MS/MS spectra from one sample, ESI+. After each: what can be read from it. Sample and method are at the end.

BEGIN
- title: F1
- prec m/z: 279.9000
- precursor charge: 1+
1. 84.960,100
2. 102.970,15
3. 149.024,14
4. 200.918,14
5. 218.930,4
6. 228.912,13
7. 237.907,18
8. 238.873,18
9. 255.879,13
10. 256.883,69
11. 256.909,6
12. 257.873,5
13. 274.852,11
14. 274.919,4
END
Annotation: Reads as inorganic or metal-containing ion. Observed at 511 s.

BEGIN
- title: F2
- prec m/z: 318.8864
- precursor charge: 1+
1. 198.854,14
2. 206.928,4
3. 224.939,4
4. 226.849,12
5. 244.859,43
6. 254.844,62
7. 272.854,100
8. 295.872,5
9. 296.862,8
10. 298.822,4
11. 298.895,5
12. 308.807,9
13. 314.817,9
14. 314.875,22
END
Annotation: Reads as inorganic or metal-containing ion. Observed at 511 s.

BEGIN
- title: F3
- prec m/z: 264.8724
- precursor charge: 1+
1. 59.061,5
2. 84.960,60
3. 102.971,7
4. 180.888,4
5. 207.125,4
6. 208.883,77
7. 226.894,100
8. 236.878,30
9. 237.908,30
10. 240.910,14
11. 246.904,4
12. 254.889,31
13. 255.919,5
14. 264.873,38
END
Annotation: Reads as inorganic or metal-containing ion. Observed at 512 s.

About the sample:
Source given for the study: environmental samples
Mass spectrometer: Q Exactive
Preparation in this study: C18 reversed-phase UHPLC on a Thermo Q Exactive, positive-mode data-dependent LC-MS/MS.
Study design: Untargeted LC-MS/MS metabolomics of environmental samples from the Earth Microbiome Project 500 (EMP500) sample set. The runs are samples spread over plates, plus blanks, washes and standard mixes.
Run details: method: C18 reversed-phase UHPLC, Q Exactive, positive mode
Data set: EMP 500 Metabolomics
Keywords: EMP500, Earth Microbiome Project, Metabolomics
